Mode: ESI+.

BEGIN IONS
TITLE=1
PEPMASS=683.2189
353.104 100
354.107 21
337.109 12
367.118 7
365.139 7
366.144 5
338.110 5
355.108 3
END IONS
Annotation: Formula candidates: C31H39O17+ (score 0.69, explains 92%). If right, neutral C31H38O17, [M+H]+. If C31H39O17+: fragment formulas: 367.118 C21H19O6+, 365.139 C22H21O5+, 353.104 C20H17O6+, 337.109 C20H17O5+. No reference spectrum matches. It comes off at 316 s.

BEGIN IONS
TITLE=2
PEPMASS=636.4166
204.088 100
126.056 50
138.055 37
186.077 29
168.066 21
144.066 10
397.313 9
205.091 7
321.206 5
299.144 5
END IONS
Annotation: Small ions: 144.066 C6H10NO3+, 138.055 C7H8NO2+, 126.056 C6H8NO2+. No confident formula. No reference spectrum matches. It comes off at 322 s.

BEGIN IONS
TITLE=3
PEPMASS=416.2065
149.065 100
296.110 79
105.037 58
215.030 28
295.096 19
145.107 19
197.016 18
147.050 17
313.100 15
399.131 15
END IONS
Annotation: Small ions: 145.107 C5H13N4O+. No confident formula. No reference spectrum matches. It comes off at 271 s.

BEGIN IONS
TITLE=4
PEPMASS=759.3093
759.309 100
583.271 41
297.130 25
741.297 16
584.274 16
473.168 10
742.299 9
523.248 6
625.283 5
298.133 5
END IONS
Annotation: Precursor loses H2O to 741.297. Formula candidates: C41H47N2O12+ (score 0.32, explains 91%); C36H47N4O14+ (score 0.23, explains 97%). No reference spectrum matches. It comes off at 290 s.

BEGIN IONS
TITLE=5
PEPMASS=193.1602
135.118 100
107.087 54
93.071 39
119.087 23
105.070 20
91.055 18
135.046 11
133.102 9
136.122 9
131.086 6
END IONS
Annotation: Composition C13H21O+; not identified further. It comes off at 317 s.

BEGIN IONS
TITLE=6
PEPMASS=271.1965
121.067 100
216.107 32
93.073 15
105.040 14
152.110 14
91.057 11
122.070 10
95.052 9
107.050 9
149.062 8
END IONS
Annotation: No confident formula. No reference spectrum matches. It comes off at 294 s.

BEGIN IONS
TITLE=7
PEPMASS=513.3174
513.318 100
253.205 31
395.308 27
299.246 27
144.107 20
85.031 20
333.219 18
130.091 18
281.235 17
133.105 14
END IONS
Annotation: No confident formula. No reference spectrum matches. It comes off at 279 s.

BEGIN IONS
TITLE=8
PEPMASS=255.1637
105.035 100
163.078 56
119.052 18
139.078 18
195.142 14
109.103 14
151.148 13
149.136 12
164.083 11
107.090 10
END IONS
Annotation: Precursor loses C2H4O2 to 195.142. Small ions: 151.148 C11H19+. No confident formula. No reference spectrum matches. It comes off at 303 s.

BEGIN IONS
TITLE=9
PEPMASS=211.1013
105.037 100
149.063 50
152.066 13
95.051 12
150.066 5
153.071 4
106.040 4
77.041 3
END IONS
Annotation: Formula candidates: C8H19O4S+ (score 0.16, explains 57%). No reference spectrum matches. It comes off at 293 s.

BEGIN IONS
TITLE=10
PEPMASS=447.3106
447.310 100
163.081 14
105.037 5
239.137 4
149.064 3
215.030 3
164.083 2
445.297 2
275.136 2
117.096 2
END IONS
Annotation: No confident formula. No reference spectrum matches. It comes off at 277 s.

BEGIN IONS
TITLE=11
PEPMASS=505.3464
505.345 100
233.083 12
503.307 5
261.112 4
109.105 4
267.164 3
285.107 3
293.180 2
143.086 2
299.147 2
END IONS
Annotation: Small ions: 143.086 C11H11+. No confident formula. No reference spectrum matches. It comes off at 299 s.

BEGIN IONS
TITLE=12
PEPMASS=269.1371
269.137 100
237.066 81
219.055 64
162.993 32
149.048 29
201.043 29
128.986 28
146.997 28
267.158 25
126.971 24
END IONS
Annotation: Likely calcium adduct ion: CaC8H25N2O5+. It comes off at 324 s.

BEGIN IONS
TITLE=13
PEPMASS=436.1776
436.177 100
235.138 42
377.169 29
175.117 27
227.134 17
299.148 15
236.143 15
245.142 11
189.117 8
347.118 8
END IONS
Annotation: No confident formula. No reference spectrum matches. It comes off at 287 s.

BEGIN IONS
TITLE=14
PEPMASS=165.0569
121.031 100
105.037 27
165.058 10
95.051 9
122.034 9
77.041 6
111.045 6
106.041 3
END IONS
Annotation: Small ions: 111.045 C6H7O2+. Formula candidates: C6H13O3S+ (score 0.43, explains 62%). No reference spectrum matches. It comes off at 308 s.

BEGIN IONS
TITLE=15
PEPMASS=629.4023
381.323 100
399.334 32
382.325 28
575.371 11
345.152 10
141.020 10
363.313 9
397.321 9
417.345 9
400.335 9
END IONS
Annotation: Tentative composition C32H57N2O10+. Another ion of the same compound would help confirm this. It comes off at 299 s.
Peaks:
  575.371 C32H51N2O7+ loss of 3 H2O

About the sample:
Species: Homo sapiens
Instrument: maXis
Preparation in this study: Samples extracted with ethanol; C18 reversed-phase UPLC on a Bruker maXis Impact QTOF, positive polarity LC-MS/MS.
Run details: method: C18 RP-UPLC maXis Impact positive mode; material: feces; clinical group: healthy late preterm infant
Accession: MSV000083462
